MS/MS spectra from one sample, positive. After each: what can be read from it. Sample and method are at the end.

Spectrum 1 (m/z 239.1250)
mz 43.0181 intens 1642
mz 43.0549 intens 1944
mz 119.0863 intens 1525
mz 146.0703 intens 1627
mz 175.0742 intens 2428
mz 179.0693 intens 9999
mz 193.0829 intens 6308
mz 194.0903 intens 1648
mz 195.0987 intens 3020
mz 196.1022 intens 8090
Tentative composition C11H20NaO4+. The call may need more than this one scan.
Peak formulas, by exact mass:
  43.0181 C2H3O+
  43.0549 C3H7+
  119.0863 C9H11+
  193.0829 C9H14NaO3+ (loss of C2H6O)
  195.0987 C9H16NaO3+ (loss of C2H4O)

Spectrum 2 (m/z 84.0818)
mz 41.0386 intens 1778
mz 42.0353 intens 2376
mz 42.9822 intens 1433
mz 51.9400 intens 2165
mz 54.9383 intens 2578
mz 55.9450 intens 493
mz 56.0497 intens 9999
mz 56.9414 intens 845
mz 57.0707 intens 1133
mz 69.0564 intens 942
Precursor loses HCN to 57.0707, C2H4 to 56.0497, C3H6 to 42.0353. Low-mass fragments fit 57.0707 C4H9+, 56.0497 C3H6N+, 41.0386 C3H5+.

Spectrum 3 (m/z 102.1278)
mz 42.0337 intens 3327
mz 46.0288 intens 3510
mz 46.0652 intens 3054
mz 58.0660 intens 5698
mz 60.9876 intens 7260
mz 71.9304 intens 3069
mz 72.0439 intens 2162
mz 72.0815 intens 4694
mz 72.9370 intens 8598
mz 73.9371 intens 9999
Ion C6H16N+, likely [M+H]+ of C6H15N; structure open. Some main peaks are unassigned, so the spectrum may be mixed.

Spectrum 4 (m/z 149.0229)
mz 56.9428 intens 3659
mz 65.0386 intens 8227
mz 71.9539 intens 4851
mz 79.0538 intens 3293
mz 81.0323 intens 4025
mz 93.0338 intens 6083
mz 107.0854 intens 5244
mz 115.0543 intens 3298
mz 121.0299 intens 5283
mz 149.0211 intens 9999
Unassigned.

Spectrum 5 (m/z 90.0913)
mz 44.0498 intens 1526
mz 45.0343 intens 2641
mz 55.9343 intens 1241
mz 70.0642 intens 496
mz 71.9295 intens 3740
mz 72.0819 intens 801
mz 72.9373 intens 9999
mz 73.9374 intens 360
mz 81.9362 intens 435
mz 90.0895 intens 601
Composition C4H12NO+; not identified further. Some main peaks are unassigned, so the spectrum may be mixed.

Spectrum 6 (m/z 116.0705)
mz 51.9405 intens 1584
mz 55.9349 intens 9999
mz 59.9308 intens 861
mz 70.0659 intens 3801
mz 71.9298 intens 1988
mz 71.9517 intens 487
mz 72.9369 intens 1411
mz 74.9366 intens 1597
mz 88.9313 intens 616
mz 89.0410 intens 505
Composition C5H10NO2+; not identified further. Some main peaks are unassigned, so the spectrum may be mixed.

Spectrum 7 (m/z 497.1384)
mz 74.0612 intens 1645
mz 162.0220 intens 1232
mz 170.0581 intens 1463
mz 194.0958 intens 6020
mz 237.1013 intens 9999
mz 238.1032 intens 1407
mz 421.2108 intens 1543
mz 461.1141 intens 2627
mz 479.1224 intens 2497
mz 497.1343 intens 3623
Precursor loses 2 H2O to 461.1141.

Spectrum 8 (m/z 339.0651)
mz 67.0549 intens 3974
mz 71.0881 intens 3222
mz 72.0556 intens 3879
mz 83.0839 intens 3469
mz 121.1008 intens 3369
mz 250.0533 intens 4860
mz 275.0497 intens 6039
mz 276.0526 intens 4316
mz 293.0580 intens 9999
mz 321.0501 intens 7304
Precursor loses CH2O2 to 293.0580, CH2O2 + H2O to 275.0497. Low-mass fragments fit 121.1008 C9H13+, 67.0549 C5H7+.

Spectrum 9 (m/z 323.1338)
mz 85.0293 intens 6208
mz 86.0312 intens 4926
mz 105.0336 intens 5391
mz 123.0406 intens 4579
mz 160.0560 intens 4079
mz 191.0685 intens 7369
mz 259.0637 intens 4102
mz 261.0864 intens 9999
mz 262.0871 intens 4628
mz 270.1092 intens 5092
Low-mass fragments fit 85.0293 C4H5O2+.

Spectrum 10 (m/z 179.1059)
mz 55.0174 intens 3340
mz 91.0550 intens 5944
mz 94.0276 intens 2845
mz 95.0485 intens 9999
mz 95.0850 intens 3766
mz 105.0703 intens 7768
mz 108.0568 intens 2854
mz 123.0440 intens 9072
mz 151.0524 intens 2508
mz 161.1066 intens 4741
Ion C11H15O2+, likely [M+H]+ of C11H14O2; structure open.
Peak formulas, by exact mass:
  55.0174 C3H3O+
  91.0550 C7H7+ (loss of C4H8O2)
  95.0485 C6H7O+ (loss of C5H8O)
  95.0850 C7H11+ (loss of C4H4O2)
  105.0703 C8H9+ (loss of C3H6O2)
  108.0568 C7H8O+•
  123.0440 C7H7O2+ (loss of C4H8)

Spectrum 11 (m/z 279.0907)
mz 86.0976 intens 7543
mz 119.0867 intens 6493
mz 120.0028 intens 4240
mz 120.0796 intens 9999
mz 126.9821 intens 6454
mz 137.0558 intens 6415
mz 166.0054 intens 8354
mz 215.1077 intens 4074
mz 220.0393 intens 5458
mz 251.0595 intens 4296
Precursor loses C2H4 to 251.0595.

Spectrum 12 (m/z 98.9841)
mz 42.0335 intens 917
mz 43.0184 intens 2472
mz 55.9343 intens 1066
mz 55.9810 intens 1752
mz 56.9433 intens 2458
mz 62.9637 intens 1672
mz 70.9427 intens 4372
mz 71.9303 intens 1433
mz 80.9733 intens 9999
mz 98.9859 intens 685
Reads as inorganic or metal-containing ion.

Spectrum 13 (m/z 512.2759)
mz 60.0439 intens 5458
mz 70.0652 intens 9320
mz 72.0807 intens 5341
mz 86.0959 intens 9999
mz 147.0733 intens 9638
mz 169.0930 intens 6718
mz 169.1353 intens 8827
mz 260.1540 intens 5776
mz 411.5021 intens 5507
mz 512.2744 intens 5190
Low-mass fragments fit 86.0959 C5H12N+, 72.0807 C4H10N+, 70.0652 C4H8N+, 60.0439 C2H6NO+.

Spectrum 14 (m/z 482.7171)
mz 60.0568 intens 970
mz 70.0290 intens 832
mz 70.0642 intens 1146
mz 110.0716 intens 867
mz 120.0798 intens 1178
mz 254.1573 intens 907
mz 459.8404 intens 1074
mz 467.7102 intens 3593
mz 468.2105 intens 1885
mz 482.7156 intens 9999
Low-mass fragments fit 70.0642 C4H8N+, 70.0290 C3H4NO+.

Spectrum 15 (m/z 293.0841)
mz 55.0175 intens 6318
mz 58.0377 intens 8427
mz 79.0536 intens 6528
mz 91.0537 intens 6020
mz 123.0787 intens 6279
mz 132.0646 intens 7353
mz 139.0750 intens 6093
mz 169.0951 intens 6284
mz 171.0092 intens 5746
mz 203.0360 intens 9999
Low-mass fragments fit 132.0646 C5H10NO3+, 91.0537 C7H7+, 79.0536 C6H7+, 55.0175 C3H3O+.

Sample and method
Species: Homo sapiens
Instrument: 6545 Q-TOF LC/MS
Data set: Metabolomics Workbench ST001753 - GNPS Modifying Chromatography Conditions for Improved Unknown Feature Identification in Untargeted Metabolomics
